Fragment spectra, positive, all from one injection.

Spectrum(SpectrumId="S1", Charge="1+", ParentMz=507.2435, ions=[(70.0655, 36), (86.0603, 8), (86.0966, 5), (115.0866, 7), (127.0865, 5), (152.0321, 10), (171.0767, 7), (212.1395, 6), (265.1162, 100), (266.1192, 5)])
Tentative composition C22H36N4NaO8+. Another ion of the same compound would help confirm this. (p = 0.50). Retention 2.3 min.

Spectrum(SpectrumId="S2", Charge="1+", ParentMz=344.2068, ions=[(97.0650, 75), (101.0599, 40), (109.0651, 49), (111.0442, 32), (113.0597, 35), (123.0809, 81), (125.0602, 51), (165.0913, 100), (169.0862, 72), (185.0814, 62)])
Peaks explained: 185.0814 C9H13O4+, 169.0862 C9H13O3+, 165.0913 C10H13O2+, 97.0650 C6H9O+. Tentative composition C17H30NO6+. (p = 0.72). Retention 3.1 min.

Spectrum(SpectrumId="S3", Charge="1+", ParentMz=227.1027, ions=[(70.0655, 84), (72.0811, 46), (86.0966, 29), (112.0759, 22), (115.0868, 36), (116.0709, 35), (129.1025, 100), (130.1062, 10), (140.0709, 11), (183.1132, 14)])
Likely formula C10H14N2O4 ([M+H]+, ion C10H15N2O4+). Likely class: Carboxylic acids and derivatives. (p = 0.73). Retention 0.7 min.

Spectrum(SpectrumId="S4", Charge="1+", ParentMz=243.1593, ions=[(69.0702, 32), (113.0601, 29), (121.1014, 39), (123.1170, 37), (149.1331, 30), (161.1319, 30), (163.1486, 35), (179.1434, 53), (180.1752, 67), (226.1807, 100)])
Likely formula C13H22O4 ([M+H]+, ion C13H23O4+). (p = 0.85). Retention 3.9 min.

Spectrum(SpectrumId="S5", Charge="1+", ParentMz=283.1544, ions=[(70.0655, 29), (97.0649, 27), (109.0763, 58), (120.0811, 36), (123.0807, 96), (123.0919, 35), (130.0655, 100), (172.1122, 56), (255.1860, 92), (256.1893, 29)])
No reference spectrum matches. No confident formula. Small ions: 172.1122 C12H14N+, 130.0655 C9H8N+, 120.0811 C8H10N+, 109.0763 C6H9N2+, 70.0655 C4H8N+. Retention 2.9 min.

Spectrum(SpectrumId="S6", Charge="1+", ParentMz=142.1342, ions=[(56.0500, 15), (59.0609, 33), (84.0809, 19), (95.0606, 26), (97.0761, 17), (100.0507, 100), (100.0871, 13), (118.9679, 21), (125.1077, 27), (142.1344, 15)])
Assigned ions: 125.1077 C7H13N2+, 100.0871 C4H10N3+, 97.0761 C5H9N2+, 84.0809 C5H10N+, 59.0609 C2H7N2+, 56.0500 C3H6N+. The ion is C7H16N3+. Some main peaks are unassigned, so the spectrum may be mixed. Retention 10.9 min.

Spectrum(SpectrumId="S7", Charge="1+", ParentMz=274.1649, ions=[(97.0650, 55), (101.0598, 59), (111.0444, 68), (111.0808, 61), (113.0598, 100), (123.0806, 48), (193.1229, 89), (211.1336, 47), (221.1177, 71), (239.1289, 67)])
Main product ions: 221.1177 C13H17O3+, 193.1229 C12H17O2+, 113.0598 C6H9O2+. Tentative composition C13H24NO5+. (p = 0.77). Retention 5.0 min.

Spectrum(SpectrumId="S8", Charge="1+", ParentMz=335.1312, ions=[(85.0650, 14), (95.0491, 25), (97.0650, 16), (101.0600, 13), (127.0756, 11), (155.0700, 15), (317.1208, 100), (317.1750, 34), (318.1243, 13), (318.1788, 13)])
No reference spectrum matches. No confident formula. Precursor loses H2O to 317.1208. Small ions: 127.0756 C7H11O2+, 101.0600 C5H9O2+, 97.0650 C6H9O+, 95.0491 C6H7O+, 85.0650 C5H9O+. Retention 5.5 min.

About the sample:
Species: Homo sapiens
Acquired on: Q Exactive
Study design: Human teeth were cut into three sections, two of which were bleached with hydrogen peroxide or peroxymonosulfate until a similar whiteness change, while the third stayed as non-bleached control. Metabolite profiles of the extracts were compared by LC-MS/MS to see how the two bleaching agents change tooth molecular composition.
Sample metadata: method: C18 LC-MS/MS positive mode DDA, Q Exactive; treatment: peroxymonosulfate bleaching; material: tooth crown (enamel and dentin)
Data set: phase 3 300 human teeth samples
Accession: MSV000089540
